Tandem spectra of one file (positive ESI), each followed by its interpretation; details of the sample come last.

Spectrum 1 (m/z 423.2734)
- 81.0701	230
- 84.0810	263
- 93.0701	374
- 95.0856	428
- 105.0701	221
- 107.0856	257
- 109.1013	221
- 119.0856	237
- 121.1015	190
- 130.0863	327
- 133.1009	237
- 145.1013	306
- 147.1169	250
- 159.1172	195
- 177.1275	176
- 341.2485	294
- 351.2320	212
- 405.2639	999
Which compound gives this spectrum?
Losses from the precursor: H2O to 405.2639. Fragments with one fitting formula: 159.1172 C12H15+, 147.1169 C11H15+, 145.1013 C11H13+, 133.1009 C10H13+, 130.0863 C6H12NO2+, 121.1015 C9H13+, 119.0856 C9H11+, 109.1013 C8H13+, 107.0856 C8H11+, 105.0701 C8H9+, 95.0856 C7H11+, 93.0701 C7H9+, 84.0810 C5H10N+, 81.0701 C6H9+. Formula: undetermined. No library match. Elutes at 4.9 min.

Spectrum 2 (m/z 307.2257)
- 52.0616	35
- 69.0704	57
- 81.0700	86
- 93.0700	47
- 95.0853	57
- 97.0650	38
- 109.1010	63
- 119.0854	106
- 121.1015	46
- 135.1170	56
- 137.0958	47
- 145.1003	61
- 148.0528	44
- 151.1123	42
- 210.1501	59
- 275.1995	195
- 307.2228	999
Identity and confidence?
Losses from the precursor: CH4O to 275.1995. Fragments with one fitting formula: 151.1123 C10H15O+, 135.1170 C10H15+, 121.1015 C9H13+, 119.0854 C9H11+, 109.1010 C8H13+, 97.0650 C6H9O+, 95.0853 C7H11+, 93.0700 C7H9+, 81.0700 C6H9+, 69.0704 C5H9+. Formula: undetermined. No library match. Elutes at 4.9 min.

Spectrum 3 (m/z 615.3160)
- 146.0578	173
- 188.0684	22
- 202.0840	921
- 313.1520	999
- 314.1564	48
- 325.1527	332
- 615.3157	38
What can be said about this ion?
[M+Na]+ of C33H44N4O6, probably Urobilinogen, CCC1=C(C)C(Cc2[nH]c(Cc3[nH]c(CC4NC(=O)C(C)=C4CC)c(C)c3CCC(=O)O)c(CCC(=O)O)c2C)NC1=O. Elutes at 4.9 min.
Assigned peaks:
m/z 615.3157 precursor
m/z 325.1527 C17H22N2NaO3+
m/z 202.0840 C10H13NNaO2+
m/z 146.0578 C7H9NNaO+
Candidates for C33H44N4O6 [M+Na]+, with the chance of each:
Urobilinogen, CCC1=C(C)C(Cc2[nH]c(Cc3[nH]c(CC4NC(=O)C(C)=C4CC)c(C)c3CCC(=O)O)c(CCC(=O)O)c2C)NC1=O: 74%
CCC1=C(C)C(Cc2[nH]c(Cc3[nH]c(CC4NC(=O)C(CC)=C4C)c(C)c3CCC(=O)O)c(CCC(=O)O)c2C)NC1=O: 8%
none of these: 18%

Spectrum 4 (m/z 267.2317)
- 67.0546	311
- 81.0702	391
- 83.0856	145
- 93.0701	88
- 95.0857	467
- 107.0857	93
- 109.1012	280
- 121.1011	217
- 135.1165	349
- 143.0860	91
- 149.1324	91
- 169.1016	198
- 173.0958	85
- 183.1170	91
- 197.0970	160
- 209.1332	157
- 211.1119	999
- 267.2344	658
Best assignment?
Fragments with one fitting formula: 149.1324 C11H17+, 135.1165 C10H15+, 121.1011 C9H13+, 109.1012 C8H13+, 107.0857 C8H11+, 95.0857 C7H11+, 93.0701 C7H9+, 83.0856 C6H11+, 81.0702 C6H9+, 67.0546 C5H7+. Formula: undetermined. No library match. Elutes at 4.9 min.

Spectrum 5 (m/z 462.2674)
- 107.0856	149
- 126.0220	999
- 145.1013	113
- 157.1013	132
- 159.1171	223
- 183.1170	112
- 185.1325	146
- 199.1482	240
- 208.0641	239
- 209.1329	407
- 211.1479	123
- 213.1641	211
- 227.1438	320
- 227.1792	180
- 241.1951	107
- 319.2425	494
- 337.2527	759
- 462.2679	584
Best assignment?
Ion formula probably C26H40NO4S+. Elutes at 5.0 min.
Assigned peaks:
m/z 462.2679 precursor
m/z 337.2527 C24H33O+
m/z 319.2425 C24H31+
m/z 241.1951 C18H25+
m/z 227.1792 C17H23+
m/z 227.1438 C16H19O+
m/z 213.1641 C16H21+
m/z 211.1479 C16H19+
m/z 209.1329 C16H17+
m/z 208.0641 C7H14NO4S+
m/z 199.1482 C15H19+
m/z 185.1325 C14H17+
m/z 183.1170 C14H15+
m/z 159.1171 C12H15+
m/z 157.1013 C12H13+
m/z 145.1013 C11H13+
m/z 126.0220 C2H8NO3S+
m/z 107.0856 C8H11+

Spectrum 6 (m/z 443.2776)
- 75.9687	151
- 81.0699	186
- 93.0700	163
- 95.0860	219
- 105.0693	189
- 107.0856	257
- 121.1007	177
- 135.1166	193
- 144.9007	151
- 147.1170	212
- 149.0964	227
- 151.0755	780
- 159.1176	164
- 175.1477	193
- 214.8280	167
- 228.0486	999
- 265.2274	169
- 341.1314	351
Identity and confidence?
Fragments with one fitting formula: 159.1176 C12H15+, 149.0964 C10H13O+, 147.1170 C11H15+, 135.1166 C10H15+, 121.1007 C9H13+, 107.0856 C8H11+, 105.0693 C8H9+, 95.0860 C7H11+, 93.0700 C7H9+, 81.0699 C6H9+. Formula: undetermined. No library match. Elutes at 5.0 min.

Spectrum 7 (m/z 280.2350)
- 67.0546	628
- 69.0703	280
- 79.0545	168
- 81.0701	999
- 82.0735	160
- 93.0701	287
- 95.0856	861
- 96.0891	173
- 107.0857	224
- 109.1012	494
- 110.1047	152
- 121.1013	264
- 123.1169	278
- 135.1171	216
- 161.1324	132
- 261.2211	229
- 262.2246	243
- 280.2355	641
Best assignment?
Composition C18H31O2+; not identified further. Class: Fatty Acyls. What was isolated is the M+1 isotope of that ion. Elutes at 5.1 min.

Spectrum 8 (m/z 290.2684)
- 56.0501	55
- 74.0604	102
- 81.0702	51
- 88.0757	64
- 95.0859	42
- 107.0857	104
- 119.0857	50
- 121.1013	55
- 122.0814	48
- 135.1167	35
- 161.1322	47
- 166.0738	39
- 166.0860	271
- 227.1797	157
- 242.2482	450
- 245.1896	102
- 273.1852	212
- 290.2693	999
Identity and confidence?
C16H36NO3+; most likely C16H35NO3 as [M+H]+. No structure assigned. A better scan would help confirm this. Elutes at 5.1 min.
Assigned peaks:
m/z 290.2693 precursor
m/z 242.2482 C15H32NO+ loss of CH4O2
m/z 135.1167 C10H15+
m/z 122.0814 C4H12NO3+
m/z 121.1013 C9H13+
m/z 119.0857 C9H11+
m/z 107.0857 C8H11+
m/z 95.0859 C7H11+
m/z 88.0757 C4H10NO+
m/z 81.0702 C6H9+
m/z 74.0604 C3H8NO+
m/z 56.0501 C3H6N+

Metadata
Sample origin: Mus musculus
Mass spectrometer: Q Exactive
Study design: Male C57BL/6N mice were immunized with heat-killed Mycobacterium vaccae or vehicle, then kept under normal light:dark cycles or chronic disruption of rhythms, with some exposed to social defeat. Fecal metabolomes were profiled by LC-MS/MS on days -1, 48 and 62 to test effects of immunization and rhythm disruption.
Social defeat: SD
Latitude and longitude as deposited: 40.10 N, 107.25 W
Treatment: vehicle (borate-buffered saline)
Setting: chronic disruption of rhythms
Time: day 62
Method: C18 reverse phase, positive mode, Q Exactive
Strain: C57BL/6N
Material: feces
Project: ONR Primary - Stool
Tags: GNPS, stool, sleep, metabolomics
